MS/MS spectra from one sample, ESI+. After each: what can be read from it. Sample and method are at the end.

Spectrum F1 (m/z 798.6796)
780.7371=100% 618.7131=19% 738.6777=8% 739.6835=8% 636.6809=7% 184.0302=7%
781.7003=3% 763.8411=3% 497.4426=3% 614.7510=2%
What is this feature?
Best ion formula, uncertain: C47H92NO8+. This scan alone may not settle the call. Much of the strong signal is not assigned to this ion. Elutes at 24.1 min.

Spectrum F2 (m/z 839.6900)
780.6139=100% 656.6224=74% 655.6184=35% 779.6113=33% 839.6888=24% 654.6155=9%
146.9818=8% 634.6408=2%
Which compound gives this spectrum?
Best ion formula, uncertain: C47H95N2NaO6P+. What was isolated is the M+2 isotope of that ion. Elutes at 24.3 min.

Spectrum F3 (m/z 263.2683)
132.1381=100%[C7H18NO+] 104.9920=4% 245.2266=2%
Identity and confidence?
Best ion formula, uncertain: C14H35N2O2+. Elutes at 24.8 min.

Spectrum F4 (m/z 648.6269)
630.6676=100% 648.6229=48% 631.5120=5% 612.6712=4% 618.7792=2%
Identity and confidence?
The ion is C42H82NO3+. This scan alone may not settle the call. Much of the strong signal is not assigned to this ion. Elutes at 24.5 min.

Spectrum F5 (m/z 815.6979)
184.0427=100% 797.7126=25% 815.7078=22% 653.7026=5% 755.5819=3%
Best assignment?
A weak lead: SM 42:1;O2, C47H96N2O6P, [M]+. Elutes at 24.7 min.

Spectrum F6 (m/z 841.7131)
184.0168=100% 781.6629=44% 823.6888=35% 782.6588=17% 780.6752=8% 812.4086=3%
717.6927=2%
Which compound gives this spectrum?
Best ion formula, uncertain: C49H98N2O6P+. This scan alone may not settle the call. Elutes at 24.4 min.

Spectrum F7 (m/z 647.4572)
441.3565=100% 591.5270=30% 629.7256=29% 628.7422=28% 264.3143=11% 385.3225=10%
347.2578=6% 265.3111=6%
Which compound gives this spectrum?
The ion is C42H64O3P+. This scan alone may not settle the call. Elutes at 24.9 min.

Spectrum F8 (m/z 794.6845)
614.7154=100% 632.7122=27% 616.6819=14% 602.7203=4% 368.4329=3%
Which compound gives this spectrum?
The ion is C48H92NO7+. This scan alone may not settle the call. Much of the strong signal is not assigned to this ion. Elutes at 24.5 min.

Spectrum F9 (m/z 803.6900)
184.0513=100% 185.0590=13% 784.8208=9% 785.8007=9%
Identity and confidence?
A weak lead: SM 41:1;O2, C46H93N2O6P, [M+H]+. What was isolated is the M+2 isotope of that ion. Elutes at 24.0 min.

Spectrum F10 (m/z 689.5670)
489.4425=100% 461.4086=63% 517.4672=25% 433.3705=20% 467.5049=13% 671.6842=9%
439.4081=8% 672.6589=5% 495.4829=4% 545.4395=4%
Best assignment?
The ion is C41H78NaO6+. This scan alone may not settle the call. Elutes at 25.3 min.

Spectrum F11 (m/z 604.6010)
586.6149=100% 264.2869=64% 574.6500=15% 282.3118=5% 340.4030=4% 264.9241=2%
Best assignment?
Best ion formula, uncertain: C40H78NO2+. This scan alone may not settle the call. Much of the strong signal is not assigned to this ion. Elutes at 24.5 min.

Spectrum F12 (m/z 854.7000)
184.0591=100%[C8H10NO4+] 795.7477=17% 794.6662=13% 185.1215=3% 825.5009=3% 592.5239=2%
671.7136=2%
What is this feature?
Best ion formula, uncertain: C50H97NO7P+. This scan alone may not settle the call. Elutes at 24.1 min.

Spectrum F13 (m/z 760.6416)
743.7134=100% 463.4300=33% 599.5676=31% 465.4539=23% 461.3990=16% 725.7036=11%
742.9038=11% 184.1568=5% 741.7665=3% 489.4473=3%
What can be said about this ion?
The ion is C47H86NO6+. This scan alone may not settle the call. Much of the strong signal is not assigned to this ion. Elutes at 25.0 min.

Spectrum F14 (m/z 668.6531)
650.6435=100%[C42H84NO3+] 311.2939=68%[C20H39O2+] 283.2627=65%[C18H35O2+] 300.2893=52%[C18H38NO2+] 282.2787=50%[C18H36NO+] 264.2681=34%[C18H34N+]
318.2997=23%[C18H40NO3+] 632.6337=19%[C42H82NO2+] 368.3881=15%[C24H50NO+] 265.2521=11%[C18H33O+]
What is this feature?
Probably Cer 42:0;O3, C42H85NO4, as [M+H]+. Elutes at 24.9 min.

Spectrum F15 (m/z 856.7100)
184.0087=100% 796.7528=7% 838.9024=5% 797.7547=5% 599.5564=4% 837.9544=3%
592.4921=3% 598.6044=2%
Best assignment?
Best ion formula, uncertain: C50H99NO7P+. This scan alone may not settle the call. Elutes at 24.8 min.

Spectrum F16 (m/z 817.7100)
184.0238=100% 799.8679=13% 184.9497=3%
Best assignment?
Best ion formula, uncertain: C47H98N2O6P+. This scan alone may not settle the call. Elutes at 24.5 min.

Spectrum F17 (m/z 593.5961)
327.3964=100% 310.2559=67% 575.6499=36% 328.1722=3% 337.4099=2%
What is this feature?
Best ion formula, uncertain: C38H77N2O2+. This scan alone may not settle the call. Elutes at 23.9 min.

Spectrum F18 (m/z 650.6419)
632.6334=100%[C42H82NO2+] 284.2945=40%[C18H38NO+] 266.2838=21%[C18H36N+] 650.6438=9%[C42H84NO3+ precursor] 302.3049=8%[C18H40NO2+] 614.6226=7%[C42H80NO+]
95.0851=3% 366.3725=3% 300.2892=2% 268.2997=2%
Identity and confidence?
A weak lead: Cer 42:1;O2, C42H83NO3, [M+H]+. Elutes at 24.8 min.

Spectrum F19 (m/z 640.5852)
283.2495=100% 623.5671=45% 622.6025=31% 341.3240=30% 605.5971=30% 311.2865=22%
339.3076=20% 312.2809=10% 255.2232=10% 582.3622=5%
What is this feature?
Best ion formula, uncertain: C39H78NO5+. Elutes at 24.3 min.

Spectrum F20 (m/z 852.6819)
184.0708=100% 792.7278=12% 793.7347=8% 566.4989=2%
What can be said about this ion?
Best ion formula, uncertain: C50H95NO7P+. Elutes at 24.0 min.

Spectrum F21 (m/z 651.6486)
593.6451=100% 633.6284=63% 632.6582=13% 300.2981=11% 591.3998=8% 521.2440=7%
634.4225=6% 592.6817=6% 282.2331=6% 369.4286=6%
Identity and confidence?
Likely inorganic or metal-containing ion. This scan alone may not settle the call. Elutes at 24.0 min.

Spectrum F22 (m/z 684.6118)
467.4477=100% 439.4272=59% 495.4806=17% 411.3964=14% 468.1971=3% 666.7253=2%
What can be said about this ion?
The ion is C41H82NO6+. This scan alone may not settle the call. Elutes at 25.3 min.

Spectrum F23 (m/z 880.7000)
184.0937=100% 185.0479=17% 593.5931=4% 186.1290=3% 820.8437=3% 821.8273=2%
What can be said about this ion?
Best ion formula, uncertain: C55H94NO7+. Much of the strong signal is not assigned to this ion. Elutes at 23.9 min.

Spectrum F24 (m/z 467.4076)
467.4084=100%[C29H55O4+ precursor] 95.0851=41%[C7H11+] 109.1009=38%[C8H13+] 183.1741=22%[C12H23O+] 211.2053=16%[C14H27O+] 123.1166=15%[C9H15+]
97.1008=9%[C7H13+] 137.1323=7%[C10H17+] 111.1165=5%[C8H15+] 155.1429=5%[C10H19O+]
Annotation?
Best ion formula, uncertain: C29H55O4+. Likely class: Glycerolipids. Elutes at 25.3 min.

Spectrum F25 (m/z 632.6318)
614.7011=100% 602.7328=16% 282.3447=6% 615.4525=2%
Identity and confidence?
Best ion formula, uncertain: C42H82NO2+. This scan alone may not settle the call. Much of the strong signal is not assigned to this ion. Elutes at 25.4 min.

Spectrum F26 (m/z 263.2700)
132.1381=100%[C7H18NO+] 104.9921=4%
Which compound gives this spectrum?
Best ion formula, uncertain: C14H35N2O2+. Elutes at 25.2 min.

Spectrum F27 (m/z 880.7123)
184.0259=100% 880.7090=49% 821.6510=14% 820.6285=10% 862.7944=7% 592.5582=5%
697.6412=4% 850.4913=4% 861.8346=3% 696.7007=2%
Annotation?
Best ion formula, uncertain: C52H99NO7P+. This scan alone may not settle the call. Much of the strong signal is not assigned to this ion. Elutes at 24.4 min.

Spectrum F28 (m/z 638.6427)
620.6332=100%[C41H82NO2+] 284.2945=31%[C18H38NO+] 283.2628=20%[C18H35O2+] 311.2939=20%[C20H39O2+] 354.3727=16%[C23H48NO+] 266.2839=15%[C18H36N+]
302.3050=7%[C18H40NO2+] 602.6237=7%[C41H80NO+] 270.2790=3%
Which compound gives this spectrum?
Probably Cer 41:0;O2, C41H83NO3, as [M+H]+. Elutes at 25.3 min.

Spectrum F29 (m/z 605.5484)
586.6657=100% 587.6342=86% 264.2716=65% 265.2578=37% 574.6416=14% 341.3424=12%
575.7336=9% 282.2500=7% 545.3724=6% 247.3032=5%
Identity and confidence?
The ion is C39H73O4+. This scan alone may not settle the call. Elutes at 24.4 min.

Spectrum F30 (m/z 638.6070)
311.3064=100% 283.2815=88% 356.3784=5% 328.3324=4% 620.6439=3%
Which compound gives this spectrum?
The ion is C40H80NO4+. This scan alone may not settle the call. Much of the strong signal is not assigned to this ion. Elutes at 24.0 min.

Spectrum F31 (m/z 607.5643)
607.5645=100%[C39H75O4+ precursor] 95.0852=41%[C7H11+] 109.1009=30%[C8H13+] 97.1008=20%[C7H13+] 123.1166=18%[C9H15+] 495.2652=17%
267.2678=15%[C18H35O+] 111.1166=11%[C8H15+] 137.1324=9%[C10H17+] 249.2574=5%[C18H33+]
What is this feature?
Likely formula C39H76O5 ([M+H-H2O]+, ion C39H75O4+). Likely class: Glycerolipids. Elutes at 25.1 min.

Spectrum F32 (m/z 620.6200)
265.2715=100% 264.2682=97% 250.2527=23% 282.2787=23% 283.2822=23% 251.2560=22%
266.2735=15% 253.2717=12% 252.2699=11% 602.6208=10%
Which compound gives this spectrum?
Best ion formula, uncertain: C41H80NO2+. What was isolated is the M+2 isotope of that ion. Elutes at 25.0 min.

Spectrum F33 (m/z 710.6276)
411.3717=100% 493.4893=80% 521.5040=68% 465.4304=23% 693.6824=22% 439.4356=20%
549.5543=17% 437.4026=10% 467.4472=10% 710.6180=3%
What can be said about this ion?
The ion is C43H84NO6+. This scan alone may not settle the call. Elutes at 25.3 min.

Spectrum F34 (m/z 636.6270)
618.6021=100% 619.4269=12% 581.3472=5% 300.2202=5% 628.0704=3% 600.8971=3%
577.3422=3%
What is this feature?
Best ion formula, uncertain: C41H82NO3+. Much of the strong signal is not assigned to this ion. Elutes at 25.0 min.

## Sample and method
Acquired on: LTQ Velos ETD
Method: LC-MS/MS lipidomics, positive mode
Run type: pooled QC
Title: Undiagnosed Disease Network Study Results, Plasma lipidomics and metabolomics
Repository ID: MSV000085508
